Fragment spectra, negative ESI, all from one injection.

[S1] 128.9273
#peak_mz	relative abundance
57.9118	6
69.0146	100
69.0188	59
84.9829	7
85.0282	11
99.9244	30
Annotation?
Reads as inorganic or metal-containing ion. This scan alone may not settle the call. The spectrum may be mixed. tR 561 s. Energy setting: 21.5.

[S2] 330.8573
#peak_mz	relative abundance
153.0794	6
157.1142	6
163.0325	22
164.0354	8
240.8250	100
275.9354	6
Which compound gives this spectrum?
Reads as inorganic or metal-containing ion. This scan alone may not settle the call. tR 562 s. Energy setting: 21.5.

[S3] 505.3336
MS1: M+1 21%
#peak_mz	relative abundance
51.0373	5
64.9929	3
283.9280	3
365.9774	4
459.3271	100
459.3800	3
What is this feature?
Mass differences fit CH2O2 to 459.3271. Candidate ion formulas, none certain: C33H45O4- (52% of fragment height). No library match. tR 562 s. Energy setting: 21.5.

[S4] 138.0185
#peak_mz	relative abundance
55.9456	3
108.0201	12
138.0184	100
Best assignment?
Reads as inorganic or metal-containing ion. This scan alone may not settle the call. tR 563 s. Energy setting: 21.5.

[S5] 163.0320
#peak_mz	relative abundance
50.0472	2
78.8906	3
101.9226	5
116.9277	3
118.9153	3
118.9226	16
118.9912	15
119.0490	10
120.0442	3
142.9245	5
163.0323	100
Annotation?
Reads as inorganic or metal-containing ion. The spectrum may be mixed. tR 563 s. Energy setting: 21.5.

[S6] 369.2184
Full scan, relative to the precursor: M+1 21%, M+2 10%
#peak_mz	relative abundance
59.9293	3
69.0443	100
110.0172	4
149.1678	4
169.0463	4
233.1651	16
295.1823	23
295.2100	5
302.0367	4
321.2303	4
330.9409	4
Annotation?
Ion formula probably C22H29N2O3-. This scan alone may not settle the call. tR 564 s. Energy setting: 21.5.

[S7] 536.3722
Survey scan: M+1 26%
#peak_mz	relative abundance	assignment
196.0375	7	C5H11NO5P-
214.0477	2
339.3269	87	C22H43O2-
536.3723	100	C27H55NO7P- (precursor)
Best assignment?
A weak lead: LPE 22:0, C27H56NO7P, [M-H]-. tR 564 s. Energy setting: 21.5.

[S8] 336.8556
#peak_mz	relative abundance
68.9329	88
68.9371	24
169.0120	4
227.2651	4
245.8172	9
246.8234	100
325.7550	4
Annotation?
Reads as inorganic or metal-containing ion. tR 565 s. Energy setting: 21.5.

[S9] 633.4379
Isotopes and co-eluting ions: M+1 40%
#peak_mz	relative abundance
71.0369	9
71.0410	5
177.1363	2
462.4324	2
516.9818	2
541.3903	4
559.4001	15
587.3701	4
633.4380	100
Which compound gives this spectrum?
Ion formula probably C37H61O8-. This scan alone may not settle the call. tR 565 s. Energy setting: 21.5.

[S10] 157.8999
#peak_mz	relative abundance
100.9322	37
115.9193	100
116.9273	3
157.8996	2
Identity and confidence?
Reads as inorganic or metal-containing ion. tR 565 s. Energy setting: 21.5.

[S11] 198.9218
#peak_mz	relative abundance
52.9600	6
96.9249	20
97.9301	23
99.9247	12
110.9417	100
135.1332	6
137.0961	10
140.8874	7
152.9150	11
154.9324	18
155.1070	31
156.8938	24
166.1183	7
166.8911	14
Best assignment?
Reads as inorganic or metal-containing ion. The spectrum may be mixed. tR 565 s. Energy setting: 21.5.

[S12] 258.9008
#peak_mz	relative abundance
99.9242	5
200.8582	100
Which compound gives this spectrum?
Reads as inorganic or metal-containing ion. This scan alone may not settle the call. tR 566 s. Energy setting: 21.5.

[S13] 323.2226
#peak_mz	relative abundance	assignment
63.9980	3
93.0670	3
247.8179	5
301.3042	3
305.1842	3
305.2122	100	C19H29O3- (H2O lost)
319.7204	3
323.2224	42	C19H31O4- (precursor)
Annotation?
C19H31O4-; most likely C19H32O4 as [M-H]-. No structure assigned. tR 566 s. Energy setting: 21.5.

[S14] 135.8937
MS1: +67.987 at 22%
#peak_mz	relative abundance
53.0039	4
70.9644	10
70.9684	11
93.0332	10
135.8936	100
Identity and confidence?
Reads as inorganic or metal-containing ion. This scan alone may not settle the call. tR 567 s. Energy setting: 21.5.

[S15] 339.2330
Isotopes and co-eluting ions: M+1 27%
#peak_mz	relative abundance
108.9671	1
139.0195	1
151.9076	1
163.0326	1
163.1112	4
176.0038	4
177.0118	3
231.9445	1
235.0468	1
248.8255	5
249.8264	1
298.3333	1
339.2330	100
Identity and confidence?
Ion formula C23H31O2-; adduct and structure open. tR 567 s. Energy setting: 21.5.

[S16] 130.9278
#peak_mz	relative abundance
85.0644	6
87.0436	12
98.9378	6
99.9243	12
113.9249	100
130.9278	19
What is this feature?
Reads as inorganic or metal-containing ion. tR 568 s. Energy setting: 21.5.

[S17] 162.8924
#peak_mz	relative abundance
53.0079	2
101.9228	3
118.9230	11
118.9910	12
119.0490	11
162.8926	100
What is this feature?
Reads as inorganic or metal-containing ion. This scan alone may not settle the call. The spectrum may be mixed. tR 568 s. Energy setting: 21.5.

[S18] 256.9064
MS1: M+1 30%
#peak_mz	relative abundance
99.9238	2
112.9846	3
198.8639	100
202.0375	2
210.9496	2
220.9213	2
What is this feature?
Reads as inorganic or metal-containing ion. This scan alone may not settle the call. tR 569 s. Energy setting: 21.5.

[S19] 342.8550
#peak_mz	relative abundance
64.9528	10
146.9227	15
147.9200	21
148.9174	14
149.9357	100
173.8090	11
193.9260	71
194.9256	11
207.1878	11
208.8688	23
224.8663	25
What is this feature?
Reads as inorganic or metal-containing ion. tR 570 s. Energy setting: 21.5.

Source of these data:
Organism: Solanum lycopersicum
Instrument: Thermo Q Exactive Plus Orbitrap
Run details: method: C30 reversed phase, negative mode; strain: Moneymaker; treatment: control (no waterlogging); material: roots; extract: isopropanol/chloroform/methanol lipid extraction; chromatography: Reversed phase; Thermo Accucore C30 (150 x 2.1mm,2.6um)
Title: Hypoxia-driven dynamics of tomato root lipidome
